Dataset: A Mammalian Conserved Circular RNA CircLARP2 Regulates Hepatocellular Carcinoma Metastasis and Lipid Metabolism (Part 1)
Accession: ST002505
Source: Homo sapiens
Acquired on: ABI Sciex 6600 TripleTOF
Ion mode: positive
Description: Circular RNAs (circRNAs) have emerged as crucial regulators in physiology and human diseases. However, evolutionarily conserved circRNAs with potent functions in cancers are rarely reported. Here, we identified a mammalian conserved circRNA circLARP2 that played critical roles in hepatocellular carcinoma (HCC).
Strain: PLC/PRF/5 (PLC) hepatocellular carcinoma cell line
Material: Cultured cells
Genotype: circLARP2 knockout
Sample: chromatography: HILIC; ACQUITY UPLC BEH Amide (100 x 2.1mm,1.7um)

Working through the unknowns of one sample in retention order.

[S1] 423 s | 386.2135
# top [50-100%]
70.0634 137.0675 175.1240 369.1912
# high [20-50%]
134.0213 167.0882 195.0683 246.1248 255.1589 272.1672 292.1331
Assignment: Best ion formula, uncertain: C15H28N7O5+.
Peak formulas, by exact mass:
246.1248 = C13H16N3O2+
175.1240 = C11H15N2+
Possible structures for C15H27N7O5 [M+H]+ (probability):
asparagylprolylarginine, NC(=O)CC(N)C(=O)N1CCCC1C(=O)NC(CCCN=C(N)N)C(=O)O: 0.30
NCC(=O)NCC(=O)N1CCCC1C(=O)NC(CCCN=C(N)N)C(=O)O: 0.05
none of these: 0.65

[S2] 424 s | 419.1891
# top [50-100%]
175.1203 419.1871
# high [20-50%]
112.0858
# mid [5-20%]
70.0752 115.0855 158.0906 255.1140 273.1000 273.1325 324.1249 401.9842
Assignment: Mass differences fit C6H10O4 to 273.1325. Fragments with one fitting formula: 115.0855 C5H11N2O+. Formula: undetermined. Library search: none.

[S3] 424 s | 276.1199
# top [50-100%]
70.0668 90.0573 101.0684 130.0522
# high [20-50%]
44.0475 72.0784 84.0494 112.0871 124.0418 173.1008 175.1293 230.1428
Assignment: Ion formula C10H18N3O6+; adduct and structure open. A better scan would help confirm this. Some main peaks are unassigned, so the spectrum may be mixed. The spectrum may be mixed.

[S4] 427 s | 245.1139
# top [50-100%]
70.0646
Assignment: [M+H]+ of C10H16N2O5; a weak lead is Prolylglutamic acid, O=C(O)CCC(NC(=O)C1CCCN1)C(=O)O or something close to it.
Peak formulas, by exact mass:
70.0646 = C4H8N+
Possible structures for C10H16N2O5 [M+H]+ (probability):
Prolylglutamic acid, O=C(O)CCC(NC(=O)C1CCCN1)C(=O)O: 0.62
none of these: 0.38

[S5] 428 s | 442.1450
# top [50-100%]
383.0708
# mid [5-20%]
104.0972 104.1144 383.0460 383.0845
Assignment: [M+H]+ of C19H19N7O6; a weak lead is folic acid, Nc1nc(=O)c2nc(CNc3ccc(C(=O)NC(CCC(=O)O)C(=O)O)cc3)cnc2[nH]1 or something close to it. Class: Carboxylic acids and derivatives. A better scan would help confirm this. The spectrum may be mixed.
Peak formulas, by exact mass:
383.0708 = C16H11N6O6+ loss of C3H9N
Possible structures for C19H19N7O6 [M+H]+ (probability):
folic acid, Nc1nc(=O)c2nc(CNc3ccc(C(=O)NC(CCC(=O)O)C(=O)O)cc3)cnc2[nH]1: 0.34
none of these: 0.66

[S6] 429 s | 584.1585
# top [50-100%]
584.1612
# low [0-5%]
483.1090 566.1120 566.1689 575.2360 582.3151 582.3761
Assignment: Best ion formula, uncertain: C20H35KNO16+. Another ion of the same compound would help confirm this.

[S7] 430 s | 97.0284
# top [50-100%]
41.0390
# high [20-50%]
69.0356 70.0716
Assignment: Best ion formula, uncertain: C5H5O2+. May be an in-source fragment.
Peak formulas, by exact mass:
41.0390 = C3H5+ loss of C2O2

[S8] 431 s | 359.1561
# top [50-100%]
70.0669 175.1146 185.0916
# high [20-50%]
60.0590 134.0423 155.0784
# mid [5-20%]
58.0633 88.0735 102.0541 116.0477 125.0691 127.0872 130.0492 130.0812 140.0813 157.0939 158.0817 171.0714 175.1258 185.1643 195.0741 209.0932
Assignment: Fragments with one fitting formula: 127.0872 C6H11N2O+, 102.0541 C4H8NO2+. Formula: undetermined. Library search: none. The spectrum may be mixed.

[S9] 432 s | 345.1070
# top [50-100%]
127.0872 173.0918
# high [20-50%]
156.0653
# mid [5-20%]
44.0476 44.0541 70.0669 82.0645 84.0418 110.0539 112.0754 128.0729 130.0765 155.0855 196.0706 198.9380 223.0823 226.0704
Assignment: C10H22N2O9P+; most likely C10H21N2O9P as [M+H]+. No structure assigned.
Peak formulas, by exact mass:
173.0918 = C7H13N2O3+
156.0653 = C7H10NO3+
127.0872 = C6H11N2O+
112.0754 = C6H10NO+
82.0645 = C5H8N+
Possible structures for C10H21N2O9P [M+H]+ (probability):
NC(CCC(=O)NCCOP(=O)(O)OCC(O)CO)C(=O)O (in silico): 0.20
none of these: 0.80

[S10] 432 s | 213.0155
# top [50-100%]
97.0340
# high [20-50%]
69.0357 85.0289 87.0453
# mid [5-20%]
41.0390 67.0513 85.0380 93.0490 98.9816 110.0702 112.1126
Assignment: Ion formula C5H10O7P+; adduct and structure open. Some main peaks are unassigned, so the spectrum may be mixed.

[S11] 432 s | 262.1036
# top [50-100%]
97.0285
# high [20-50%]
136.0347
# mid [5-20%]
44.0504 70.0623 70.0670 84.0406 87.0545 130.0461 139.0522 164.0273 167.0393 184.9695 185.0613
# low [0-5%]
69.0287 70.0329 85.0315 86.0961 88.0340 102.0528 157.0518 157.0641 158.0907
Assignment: C9H16N3O6+; most likely C9H15N3O6 as [M+H]+. No structure assigned. A better scan would help confirm this.
Peak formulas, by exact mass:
97.0285 = C5H5O2+
87.0545 = C3H7N2O+
86.0961 = C5H12N+
44.0504 = C2H6N+
Possible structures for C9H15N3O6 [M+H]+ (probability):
NC(CCC(=O)NCC(=O)NCC(=O)O)C(=O)O: 0.17
none of these: 0.83

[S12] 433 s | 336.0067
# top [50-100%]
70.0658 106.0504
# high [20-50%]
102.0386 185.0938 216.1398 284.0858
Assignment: Best ion formula, uncertain: C8H15KN3O5S2+. Another ion of the same compound would help confirm this.
Peak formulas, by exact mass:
106.0504 = C3H8NO3+
70.0658 = C4H8N+

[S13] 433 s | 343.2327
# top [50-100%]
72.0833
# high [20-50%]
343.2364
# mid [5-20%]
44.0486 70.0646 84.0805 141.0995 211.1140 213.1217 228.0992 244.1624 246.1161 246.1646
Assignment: Fragments with one fitting formula: 84.0805 C5H10N+, 70.0646 C4H8N+, 44.0486 C2H6N+. Formula: undetermined. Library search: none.

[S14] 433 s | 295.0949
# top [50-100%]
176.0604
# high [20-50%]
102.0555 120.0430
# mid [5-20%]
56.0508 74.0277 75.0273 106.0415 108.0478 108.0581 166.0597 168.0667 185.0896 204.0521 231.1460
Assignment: Best ion formula, uncertain: C14H11N6O2+. Some main peaks are unassigned, so the spectrum may be mixed.

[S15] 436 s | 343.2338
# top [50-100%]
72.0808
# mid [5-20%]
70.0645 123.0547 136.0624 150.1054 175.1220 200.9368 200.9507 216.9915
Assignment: Fragments with one fitting formula: 72.0808 C4H10N+, 70.0645 C4H8N+. Candidate ion formulas, none certain: C16H31N4O4+ (63% of fragment height). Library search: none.

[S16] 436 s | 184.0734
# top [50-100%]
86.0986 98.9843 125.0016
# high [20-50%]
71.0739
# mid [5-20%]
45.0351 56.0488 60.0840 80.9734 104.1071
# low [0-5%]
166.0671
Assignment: Ion formula C5H15NO4P+; adduct and structure open. A better scan would help confirm this. Some main peaks are unassigned, so the spectrum may be mixed.

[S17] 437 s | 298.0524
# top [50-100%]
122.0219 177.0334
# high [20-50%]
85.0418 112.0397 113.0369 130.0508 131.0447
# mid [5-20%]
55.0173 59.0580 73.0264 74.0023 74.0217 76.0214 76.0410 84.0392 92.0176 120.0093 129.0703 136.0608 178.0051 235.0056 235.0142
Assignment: Likely Cystinylglycine, NC(CSSCC(N)C(=O)NCC(=O)O)C(=O)O or a close isomer (C8H15N3O5S2, [M+H]+). Class: Carboxylic acids and derivatives.
Peak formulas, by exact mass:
177.0334 = C5H9N2O3S+
136.0608 = C4H10NO4+
131.0447 = C4H7N2O3+
130.0508 = C5H8NO3+
112.0397 = C5H6NO2+
76.0214 = C2H6NS+
55.0173 = C3H3O+
Possible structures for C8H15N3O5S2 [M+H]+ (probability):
Cystinylglycine, NC(CSSCC(N)C(=O)NCC(=O)O)C(=O)O: 0.80
NCC(=O)NC(CSSCC(N)C(=O)O)C(=O)O: 0.04
none of these: 0.16

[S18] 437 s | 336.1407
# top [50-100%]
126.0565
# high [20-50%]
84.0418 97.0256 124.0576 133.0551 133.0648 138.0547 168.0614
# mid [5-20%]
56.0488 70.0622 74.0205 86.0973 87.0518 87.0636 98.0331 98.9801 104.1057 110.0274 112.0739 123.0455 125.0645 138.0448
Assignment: Best ion formula, uncertain: C12H22N3O8+.

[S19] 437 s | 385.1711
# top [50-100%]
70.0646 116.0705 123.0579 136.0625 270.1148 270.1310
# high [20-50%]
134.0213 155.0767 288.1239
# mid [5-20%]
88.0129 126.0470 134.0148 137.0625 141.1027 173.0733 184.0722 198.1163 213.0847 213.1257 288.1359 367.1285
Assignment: Fragments with one fitting formula: 141.1027 C7H13N2O+, 116.0705 C5H10NO2+, 70.0646 C4H8N+. Formula: undetermined. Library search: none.

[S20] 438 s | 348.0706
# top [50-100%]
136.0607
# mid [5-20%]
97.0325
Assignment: Tentatively adenosine 5'-monophosphate, Nc1ncnc2c1ncn2C1OC(COP(=O)(O)O)C(O)C1O (C10H14N5O7P, [M+H]+).
Possible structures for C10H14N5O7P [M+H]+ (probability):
adenosine 5'-monophosphate, Nc1ncnc2c1ncn2C1OC(COP(=O)(O)O)C(O)C1O: 0.69
2'-Adenylic acid, Nc1ncnc2c1ncn2C1OC(CO)C(O)C1OP(=O)(O)O: 0.04
3'-AMP, Nc1ncnc2c1ncn2C1OC(CO)C(OP(=O)(O)O)C1O: 0.03
none of these: 0.24

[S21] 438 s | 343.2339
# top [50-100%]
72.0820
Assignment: Best ion formula, uncertain: C16H31N4O4+. This spectrum alone may not be enough to confirm it.

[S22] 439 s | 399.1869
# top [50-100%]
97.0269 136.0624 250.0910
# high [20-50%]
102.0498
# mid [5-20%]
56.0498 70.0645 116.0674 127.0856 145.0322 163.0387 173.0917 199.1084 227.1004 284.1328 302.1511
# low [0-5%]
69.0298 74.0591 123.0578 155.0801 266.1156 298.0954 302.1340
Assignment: Fragments with one fitting formula: 70.0645 C4H8N+, 56.0498 C3H6N+. Formula: undetermined. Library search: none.
